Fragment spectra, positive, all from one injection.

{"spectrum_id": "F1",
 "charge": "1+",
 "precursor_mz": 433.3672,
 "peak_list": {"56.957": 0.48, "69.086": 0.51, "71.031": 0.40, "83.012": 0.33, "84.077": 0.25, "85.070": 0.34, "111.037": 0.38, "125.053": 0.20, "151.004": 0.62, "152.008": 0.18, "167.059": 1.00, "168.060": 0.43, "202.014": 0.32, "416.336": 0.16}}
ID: Ion formula C28H49O3+; adduct and structure open. A better scan would help confirm this. Much of the strong signal is not assigned to this ion. It comes off at 27.5 min.

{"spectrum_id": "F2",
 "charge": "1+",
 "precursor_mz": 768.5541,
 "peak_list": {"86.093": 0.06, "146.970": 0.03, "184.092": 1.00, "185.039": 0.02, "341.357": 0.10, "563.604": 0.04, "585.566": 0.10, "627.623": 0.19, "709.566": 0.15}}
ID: Best ion formula, uncertain: C43H79NO8P+. A better scan would help confirm this. Much of the strong signal is not assigned to this ion. It comes off at 27.5 min.

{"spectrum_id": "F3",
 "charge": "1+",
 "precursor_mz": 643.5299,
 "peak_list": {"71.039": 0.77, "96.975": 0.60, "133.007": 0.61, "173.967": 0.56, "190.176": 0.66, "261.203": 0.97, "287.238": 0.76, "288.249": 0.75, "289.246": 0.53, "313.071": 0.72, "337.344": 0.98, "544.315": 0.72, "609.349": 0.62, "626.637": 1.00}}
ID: Best ion formula, uncertain: C41H71O5+. Much of the strong signal is not assigned to this ion. It comes off at 27.5 min.

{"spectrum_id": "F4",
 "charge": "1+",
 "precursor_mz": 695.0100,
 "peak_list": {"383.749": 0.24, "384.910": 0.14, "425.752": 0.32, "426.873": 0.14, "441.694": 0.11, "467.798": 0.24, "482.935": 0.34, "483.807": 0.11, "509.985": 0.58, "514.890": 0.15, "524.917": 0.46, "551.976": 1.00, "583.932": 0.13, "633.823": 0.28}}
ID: Likely inorganic or metal-containing ion. It comes off at 27.5 min.

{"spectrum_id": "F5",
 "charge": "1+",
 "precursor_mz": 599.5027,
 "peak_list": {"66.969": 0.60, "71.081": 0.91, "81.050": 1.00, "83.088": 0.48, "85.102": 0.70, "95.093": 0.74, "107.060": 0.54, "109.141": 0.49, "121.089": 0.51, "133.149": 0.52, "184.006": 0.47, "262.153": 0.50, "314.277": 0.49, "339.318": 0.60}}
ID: Formula: undetermined. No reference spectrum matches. It comes off at 27.4 min.

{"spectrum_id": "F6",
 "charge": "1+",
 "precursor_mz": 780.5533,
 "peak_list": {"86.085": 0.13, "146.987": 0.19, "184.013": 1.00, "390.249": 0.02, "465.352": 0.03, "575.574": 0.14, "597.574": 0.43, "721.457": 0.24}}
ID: Probably PC 36:5, C44H79NO8P, as [M]+. It comes off at 27.5 min.
Assigned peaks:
  575.574 = C39H75O2+

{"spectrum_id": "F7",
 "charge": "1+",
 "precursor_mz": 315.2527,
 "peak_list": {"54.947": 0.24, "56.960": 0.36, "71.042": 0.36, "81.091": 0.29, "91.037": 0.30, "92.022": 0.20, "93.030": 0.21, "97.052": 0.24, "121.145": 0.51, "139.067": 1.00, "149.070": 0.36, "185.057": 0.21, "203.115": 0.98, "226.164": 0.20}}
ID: Best ion formula, uncertain: C18H35O4+. A better scan would help confirm this. Much of the strong signal is not assigned to this ion. It comes off at 27.5 min.

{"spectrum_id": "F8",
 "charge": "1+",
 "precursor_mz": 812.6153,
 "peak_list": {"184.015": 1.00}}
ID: A weak lead: PC 38:3, C46H86NO8P, [M+H]+. It comes off at 27.4 min.
Assigned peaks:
  184.015 = C7H7NO3P+

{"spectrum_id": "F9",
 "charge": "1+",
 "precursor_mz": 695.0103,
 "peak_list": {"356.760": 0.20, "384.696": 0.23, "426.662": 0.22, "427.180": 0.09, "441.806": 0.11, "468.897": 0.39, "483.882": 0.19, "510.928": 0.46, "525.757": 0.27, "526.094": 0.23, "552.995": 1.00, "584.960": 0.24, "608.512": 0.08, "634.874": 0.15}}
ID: Likely inorganic or metal-containing ion. It comes off at 27.4 min.

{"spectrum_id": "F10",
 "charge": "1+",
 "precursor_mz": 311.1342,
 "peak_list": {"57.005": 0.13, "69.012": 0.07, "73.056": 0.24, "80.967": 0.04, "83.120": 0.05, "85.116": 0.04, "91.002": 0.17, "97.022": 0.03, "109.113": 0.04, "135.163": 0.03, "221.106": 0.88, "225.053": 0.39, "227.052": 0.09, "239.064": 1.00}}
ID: Likely siloxane background ion. A better scan would help confirm this. It comes off at 27.5 min.

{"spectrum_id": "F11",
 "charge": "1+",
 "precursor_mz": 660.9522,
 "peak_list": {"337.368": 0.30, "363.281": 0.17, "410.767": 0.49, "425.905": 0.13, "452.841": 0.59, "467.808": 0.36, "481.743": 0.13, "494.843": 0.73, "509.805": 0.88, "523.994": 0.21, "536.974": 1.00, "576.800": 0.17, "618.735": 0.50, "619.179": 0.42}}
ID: Likely inorganic or metal-containing ion. It comes off at 27.5 min.

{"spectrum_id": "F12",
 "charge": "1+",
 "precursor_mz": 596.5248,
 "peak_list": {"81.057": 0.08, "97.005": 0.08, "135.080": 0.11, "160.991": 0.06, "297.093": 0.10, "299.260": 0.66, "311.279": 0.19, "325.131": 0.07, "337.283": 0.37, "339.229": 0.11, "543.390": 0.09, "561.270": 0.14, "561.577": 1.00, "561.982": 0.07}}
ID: Best ion formula, uncertain: C36H70NO5+. It comes off at 27.4 min.

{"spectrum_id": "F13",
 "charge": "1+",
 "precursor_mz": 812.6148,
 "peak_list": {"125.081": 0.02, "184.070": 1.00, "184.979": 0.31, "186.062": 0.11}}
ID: Best ion formula, uncertain: C46H87NO8P+. It comes off at 27.4 min.

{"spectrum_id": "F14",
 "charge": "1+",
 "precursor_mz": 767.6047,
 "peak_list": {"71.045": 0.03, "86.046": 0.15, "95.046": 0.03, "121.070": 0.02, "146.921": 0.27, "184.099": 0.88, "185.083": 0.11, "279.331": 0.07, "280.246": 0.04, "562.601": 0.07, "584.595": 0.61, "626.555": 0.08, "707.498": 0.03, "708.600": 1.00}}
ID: A weak lead: SM 37:1;O2, C42H85N2O6P, [M+Na]+. A better scan would help confirm this. It comes off at 27.5 min.
Assigned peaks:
  584.595 = C37H78NO3+
  708.600 = C41H84NNaO4P+ loss of CHNO2

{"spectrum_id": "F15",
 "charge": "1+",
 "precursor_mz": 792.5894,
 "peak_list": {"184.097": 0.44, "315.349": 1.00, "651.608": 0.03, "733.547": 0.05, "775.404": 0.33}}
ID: Best ion formula, uncertain: C46H83NO7P+. Much of the strong signal is not assigned to this ion. It comes off at 27.4 min.

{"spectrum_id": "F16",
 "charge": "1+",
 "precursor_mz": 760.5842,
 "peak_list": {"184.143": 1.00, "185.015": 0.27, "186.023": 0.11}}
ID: Ion formula C42H83NO8P+; adduct and structure open. A better scan would help confirm this. Much of the strong signal is not assigned to this ion. It comes off at 27.4 min.

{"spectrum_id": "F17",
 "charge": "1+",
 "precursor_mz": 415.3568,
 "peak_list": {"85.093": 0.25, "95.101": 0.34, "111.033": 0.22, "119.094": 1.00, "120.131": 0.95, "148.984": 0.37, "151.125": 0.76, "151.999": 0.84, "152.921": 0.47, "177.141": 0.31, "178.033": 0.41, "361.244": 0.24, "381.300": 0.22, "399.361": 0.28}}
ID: Ion formula C28H47O2+; adduct and structure open. A better scan would help confirm this. Much of the strong signal is not assigned to this ion. It comes off at 27.5 min.

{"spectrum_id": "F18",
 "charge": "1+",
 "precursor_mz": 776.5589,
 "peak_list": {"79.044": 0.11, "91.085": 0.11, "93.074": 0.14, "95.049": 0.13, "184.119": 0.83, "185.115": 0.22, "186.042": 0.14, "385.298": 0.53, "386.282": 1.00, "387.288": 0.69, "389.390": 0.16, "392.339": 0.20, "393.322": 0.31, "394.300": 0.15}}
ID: Best ion formula, uncertain: C45H79NO7P+. Class: Glycerophospholipids. It comes off at 27.4 min.
Assigned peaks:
  95.049 = C6H7O+
  387.288 = C25H39O3+
  393.322 = C24H43NO3+•

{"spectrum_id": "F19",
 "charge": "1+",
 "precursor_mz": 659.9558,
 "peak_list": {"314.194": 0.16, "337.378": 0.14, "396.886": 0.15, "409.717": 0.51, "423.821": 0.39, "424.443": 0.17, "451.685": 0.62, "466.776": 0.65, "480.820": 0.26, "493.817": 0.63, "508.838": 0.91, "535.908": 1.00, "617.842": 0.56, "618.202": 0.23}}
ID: Likely inorganic or metal-containing ion. It comes off at 27.5 min.

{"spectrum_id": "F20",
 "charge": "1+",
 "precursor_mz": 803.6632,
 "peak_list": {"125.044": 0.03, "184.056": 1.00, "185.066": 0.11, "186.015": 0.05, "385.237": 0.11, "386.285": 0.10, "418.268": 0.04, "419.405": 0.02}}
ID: Best ion formula, uncertain: C45H92N2O7P+. A better scan would help confirm this. It comes off at 27.4 min.

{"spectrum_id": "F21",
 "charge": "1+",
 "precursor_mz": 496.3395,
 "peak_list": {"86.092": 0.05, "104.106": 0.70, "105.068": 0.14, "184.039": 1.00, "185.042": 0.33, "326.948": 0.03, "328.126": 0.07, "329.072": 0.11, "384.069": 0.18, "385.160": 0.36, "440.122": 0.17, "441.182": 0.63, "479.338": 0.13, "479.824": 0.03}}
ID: Best ion formula, uncertain: C24H51NO7P+. It comes off at 27.5 min.

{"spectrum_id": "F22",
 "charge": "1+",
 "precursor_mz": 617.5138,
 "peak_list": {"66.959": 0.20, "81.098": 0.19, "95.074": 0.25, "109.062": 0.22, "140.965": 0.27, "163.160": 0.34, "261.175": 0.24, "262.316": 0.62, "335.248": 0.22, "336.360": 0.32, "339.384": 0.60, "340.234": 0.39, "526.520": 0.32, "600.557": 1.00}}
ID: Ion formula C39H69O5+; adduct and structure open. A better scan would help confirm this. Much of the strong signal is not assigned to this ion. It comes off at 27.4 min.

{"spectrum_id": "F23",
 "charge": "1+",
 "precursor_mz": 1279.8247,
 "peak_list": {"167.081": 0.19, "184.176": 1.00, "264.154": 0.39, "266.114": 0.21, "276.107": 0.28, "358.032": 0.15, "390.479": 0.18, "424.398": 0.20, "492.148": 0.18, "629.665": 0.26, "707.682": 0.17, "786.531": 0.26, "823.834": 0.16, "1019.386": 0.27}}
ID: Best ion formula, uncertain: C66H115N6O18+. Much of the strong signal is not assigned to this ion. It comes off at 27.4 min.

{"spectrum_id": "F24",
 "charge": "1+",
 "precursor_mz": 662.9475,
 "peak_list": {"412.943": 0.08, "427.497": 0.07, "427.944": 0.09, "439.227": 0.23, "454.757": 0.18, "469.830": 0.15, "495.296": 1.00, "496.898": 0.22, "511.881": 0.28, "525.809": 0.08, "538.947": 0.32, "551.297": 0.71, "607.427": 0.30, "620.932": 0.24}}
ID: Likely inorganic or metal-containing ion. It comes off at 27.4 min.

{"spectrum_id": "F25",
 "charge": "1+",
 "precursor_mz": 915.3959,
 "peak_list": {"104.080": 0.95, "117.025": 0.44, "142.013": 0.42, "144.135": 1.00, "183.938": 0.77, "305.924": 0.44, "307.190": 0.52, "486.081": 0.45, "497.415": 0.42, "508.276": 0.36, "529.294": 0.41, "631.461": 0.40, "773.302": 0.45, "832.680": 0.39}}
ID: Formula: undetermined. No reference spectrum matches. It comes off at 27.5 min.

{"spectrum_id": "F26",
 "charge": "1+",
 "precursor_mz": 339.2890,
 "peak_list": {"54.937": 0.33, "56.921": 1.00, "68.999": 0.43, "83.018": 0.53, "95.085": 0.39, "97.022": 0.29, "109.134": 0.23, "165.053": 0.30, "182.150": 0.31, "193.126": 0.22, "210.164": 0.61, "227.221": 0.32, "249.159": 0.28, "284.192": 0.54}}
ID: Formula: undetermined. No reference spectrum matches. It comes off at 27.5 min.

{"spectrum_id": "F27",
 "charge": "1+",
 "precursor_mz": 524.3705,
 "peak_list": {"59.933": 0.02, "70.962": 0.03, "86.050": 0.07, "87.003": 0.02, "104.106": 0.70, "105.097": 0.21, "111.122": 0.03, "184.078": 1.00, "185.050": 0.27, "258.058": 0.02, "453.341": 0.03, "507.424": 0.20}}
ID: Ion formula C26H55NO7P+; adduct and structure open. Much of the strong signal is not assigned to this ion. It comes off at 27.4 min.

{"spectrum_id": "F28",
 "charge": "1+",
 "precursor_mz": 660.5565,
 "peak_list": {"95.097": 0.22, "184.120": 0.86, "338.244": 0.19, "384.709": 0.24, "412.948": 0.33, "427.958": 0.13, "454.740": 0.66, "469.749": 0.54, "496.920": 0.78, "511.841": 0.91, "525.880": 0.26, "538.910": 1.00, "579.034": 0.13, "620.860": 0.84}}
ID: Best ion formula, uncertain: C41H74NO5+. Much of the strong signal is not assigned to this ion. It comes off at 27.5 min.

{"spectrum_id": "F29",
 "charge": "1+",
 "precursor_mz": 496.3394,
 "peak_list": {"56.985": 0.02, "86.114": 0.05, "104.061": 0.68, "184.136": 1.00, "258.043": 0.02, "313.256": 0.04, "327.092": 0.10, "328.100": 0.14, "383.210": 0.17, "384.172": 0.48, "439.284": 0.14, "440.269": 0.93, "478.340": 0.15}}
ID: Best ion formula, uncertain: C24H51NO7P+. A better scan would help confirm this. It comes off at 27.5 min.

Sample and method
Organism: Homo sapiens
Acquired on: Orbitrap Eclipse
Material: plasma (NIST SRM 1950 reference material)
Method: MS/MS in quadrupole linear ion trap
Title: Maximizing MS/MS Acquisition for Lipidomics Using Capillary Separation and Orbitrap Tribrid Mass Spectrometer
